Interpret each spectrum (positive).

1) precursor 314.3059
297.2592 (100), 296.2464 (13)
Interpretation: Composition C19H40NO2+; not identified further. Much of the strong signal is not assigned to this ion. RT = 586 s

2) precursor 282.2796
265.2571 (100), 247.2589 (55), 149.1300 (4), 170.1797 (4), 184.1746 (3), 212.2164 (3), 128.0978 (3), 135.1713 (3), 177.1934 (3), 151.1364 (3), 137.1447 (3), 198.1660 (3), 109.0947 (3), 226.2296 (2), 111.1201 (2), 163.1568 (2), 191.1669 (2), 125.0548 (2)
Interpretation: Composition C18H36NO+; not identified further. A better scan would help confirm this. RT = 589 s

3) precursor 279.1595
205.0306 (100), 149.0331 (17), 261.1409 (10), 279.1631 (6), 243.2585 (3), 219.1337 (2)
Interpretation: Composition C16H23O4+; not identified further. A better scan would help confirm this. Much of the strong signal is not assigned to this ion. RT = 601 s

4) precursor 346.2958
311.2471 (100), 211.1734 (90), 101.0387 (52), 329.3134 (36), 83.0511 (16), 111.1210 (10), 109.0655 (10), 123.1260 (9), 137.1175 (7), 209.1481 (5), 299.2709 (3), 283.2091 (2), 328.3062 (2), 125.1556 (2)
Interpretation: Best ion formula, uncertain: C19H40NO4+. RT = 606 s

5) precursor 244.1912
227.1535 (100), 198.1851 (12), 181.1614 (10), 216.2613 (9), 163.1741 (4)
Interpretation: Best ion formula, uncertain: C13H26NO3+. A better scan would help confirm this. RT = 614 s

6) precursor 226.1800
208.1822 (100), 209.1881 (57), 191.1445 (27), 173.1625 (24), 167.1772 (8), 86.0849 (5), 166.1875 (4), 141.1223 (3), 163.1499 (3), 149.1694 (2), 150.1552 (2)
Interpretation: Best ion formula, uncertain: C13H24NO2+. A better scan would help confirm this. Much of the strong signal is not assigned to this ion. RT = 615 s

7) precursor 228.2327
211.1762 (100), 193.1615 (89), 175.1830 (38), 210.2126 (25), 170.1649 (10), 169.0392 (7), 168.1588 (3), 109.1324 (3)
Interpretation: Best ion formula, uncertain: C14H30NO+. A better scan would help confirm this. RT = 623 s

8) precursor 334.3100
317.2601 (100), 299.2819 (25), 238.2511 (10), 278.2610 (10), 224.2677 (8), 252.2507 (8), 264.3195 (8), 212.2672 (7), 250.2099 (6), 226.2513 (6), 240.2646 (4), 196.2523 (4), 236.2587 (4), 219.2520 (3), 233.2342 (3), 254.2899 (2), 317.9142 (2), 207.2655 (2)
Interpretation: Best ion formula, uncertain: C22H40NO+. A better scan would help confirm this. Much of the strong signal is not assigned to this ion. RT = 624 s

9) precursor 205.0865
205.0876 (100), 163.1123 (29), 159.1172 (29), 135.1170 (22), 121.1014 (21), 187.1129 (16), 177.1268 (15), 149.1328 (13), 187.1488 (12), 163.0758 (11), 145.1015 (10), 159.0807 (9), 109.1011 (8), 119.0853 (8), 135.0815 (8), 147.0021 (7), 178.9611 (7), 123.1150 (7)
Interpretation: Best ion formula, uncertain: C12H13O3+. A better scan would help confirm this. RT = 627 s

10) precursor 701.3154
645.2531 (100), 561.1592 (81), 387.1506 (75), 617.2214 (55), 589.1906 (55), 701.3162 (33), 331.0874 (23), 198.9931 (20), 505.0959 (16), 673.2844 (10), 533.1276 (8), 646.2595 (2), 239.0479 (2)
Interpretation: Precursor loses C2H4 to 673.2844, C4H8 to 645.2531. Candidate ion formulas, none certain: C35H50NaO13+ (score 0.60, explains 88%). If right, neutral C35H50O13, [M+Na]+. Under C35H50NaO13+: assigned ions: 673.2844 C33H46NaO13+, 645.2531 C31H42NaO13+, 617.2214 C29H38NaO13+, 589.1906 C27H34NaO13+, 561.1592 C25H30NaO13+, 533.1276 C23H26NaO13+, 505.0959 C21H22NaO13+, 387.1506 C14H27O12+, 331.0874 C10H19O12+. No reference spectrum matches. RT = 628 s

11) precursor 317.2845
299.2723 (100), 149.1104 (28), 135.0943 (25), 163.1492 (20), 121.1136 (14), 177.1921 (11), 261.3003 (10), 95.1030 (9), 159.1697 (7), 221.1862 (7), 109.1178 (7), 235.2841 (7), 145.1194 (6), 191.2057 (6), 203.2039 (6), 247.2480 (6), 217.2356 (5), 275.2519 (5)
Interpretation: Composition C22H37O+; not identified further. A better scan would help confirm this. RT = 638 s

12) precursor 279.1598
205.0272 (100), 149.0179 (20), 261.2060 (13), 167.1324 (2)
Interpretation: Composition C16H23O4+; not identified further. A better scan would help confirm this. Much of the strong signal is not assigned to this ion. RT = 640 s

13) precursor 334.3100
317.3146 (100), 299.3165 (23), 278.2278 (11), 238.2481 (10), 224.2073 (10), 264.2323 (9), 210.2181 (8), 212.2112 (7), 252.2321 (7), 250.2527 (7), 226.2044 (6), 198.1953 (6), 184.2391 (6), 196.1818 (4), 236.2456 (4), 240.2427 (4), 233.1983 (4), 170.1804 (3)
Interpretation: Best ion formula, uncertain: C22H40NO+. A better scan would help confirm this. Much of the strong signal is not assigned to this ion. RT = 651 s

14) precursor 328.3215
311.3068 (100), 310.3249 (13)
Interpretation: Composition C20H42NO2+; not identified further. Much of the strong signal is not assigned to this ion. RT = 654 s

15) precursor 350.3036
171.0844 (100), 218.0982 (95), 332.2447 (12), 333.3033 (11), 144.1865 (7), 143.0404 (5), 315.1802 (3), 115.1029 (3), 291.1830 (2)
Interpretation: Composition C20H41NNaO2+; not identified further. This ion alone may not settle the call. RT = 655 s

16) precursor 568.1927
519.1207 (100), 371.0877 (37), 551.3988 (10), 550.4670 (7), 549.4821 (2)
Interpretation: Likely siloxane background ion. A better scan would help confirm this. Estimated probability 0.93. RT = 665 s

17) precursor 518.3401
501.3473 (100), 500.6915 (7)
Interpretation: Best ion formula, uncertain: C30H49NO4P+. This ion alone may not settle the call. Much of the strong signal is not assigned to this ion. RT = 686 s

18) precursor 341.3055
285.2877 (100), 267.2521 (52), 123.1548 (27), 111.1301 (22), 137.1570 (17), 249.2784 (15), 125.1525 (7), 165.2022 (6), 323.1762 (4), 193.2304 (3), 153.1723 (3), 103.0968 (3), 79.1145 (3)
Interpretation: Best ion formula, uncertain: C21H41O3+. A better scan would help confirm this. RT = 696 s

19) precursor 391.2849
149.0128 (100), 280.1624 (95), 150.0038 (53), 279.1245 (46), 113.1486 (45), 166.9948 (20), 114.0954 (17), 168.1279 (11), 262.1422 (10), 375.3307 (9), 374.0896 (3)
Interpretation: Composition C24H39O4+; not identified further. A better scan would help confirm this. Much of the strong signal is not assigned to this ion. RT = 698 s

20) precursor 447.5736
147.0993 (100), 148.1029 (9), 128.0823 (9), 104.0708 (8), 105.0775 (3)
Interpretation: By mass alone: 128.0823 C5H10N3O+, 104.0708 C4H10NO2+. No confident formula. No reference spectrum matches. RT = 699 s

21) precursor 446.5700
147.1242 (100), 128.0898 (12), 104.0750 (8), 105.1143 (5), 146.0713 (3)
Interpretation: By mass alone: 147.1242 C5H15N4O+, 105.1143 C3H13N4+. No confident formula. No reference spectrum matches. RT = 700 s

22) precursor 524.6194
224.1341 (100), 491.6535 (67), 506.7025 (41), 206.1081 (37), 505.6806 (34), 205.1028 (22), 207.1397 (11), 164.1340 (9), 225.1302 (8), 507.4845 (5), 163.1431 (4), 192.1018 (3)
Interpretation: Likely inorganic or metal-containing ion. A better scan would help confirm this. Estimated probability 0.78. RT = 710 s

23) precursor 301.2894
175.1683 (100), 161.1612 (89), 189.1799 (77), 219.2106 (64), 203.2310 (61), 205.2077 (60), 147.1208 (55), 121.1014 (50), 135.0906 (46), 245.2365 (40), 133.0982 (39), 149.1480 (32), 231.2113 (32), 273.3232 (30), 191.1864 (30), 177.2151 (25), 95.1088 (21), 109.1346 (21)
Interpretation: Composition C22H37+; not identified further. A better scan would help confirm this. RT = 714 s

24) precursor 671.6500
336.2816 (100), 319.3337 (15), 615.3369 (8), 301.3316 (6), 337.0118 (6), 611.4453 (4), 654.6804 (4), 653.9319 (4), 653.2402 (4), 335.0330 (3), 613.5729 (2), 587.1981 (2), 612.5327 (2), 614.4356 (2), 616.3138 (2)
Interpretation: Candidate ion formulas, none certain: C49H83+ (score 0.09, explains 26%). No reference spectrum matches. RT = 714 s

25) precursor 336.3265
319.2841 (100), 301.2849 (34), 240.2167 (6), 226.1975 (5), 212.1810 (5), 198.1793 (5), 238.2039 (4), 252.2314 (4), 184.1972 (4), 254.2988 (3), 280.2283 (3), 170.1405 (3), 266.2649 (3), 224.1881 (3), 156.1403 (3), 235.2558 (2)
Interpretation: Composition C22H42NO+; not identified further. A better scan would help confirm this. RT = 717 s

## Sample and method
Sample origin: Homo sapiens
Acquired on: LTQ Velos ETD
Run details: clinical group: reference population (no known metabolic disease); method: lipidomics LC-MS/MS positive mode; material: cerebrospinal fluid
Title: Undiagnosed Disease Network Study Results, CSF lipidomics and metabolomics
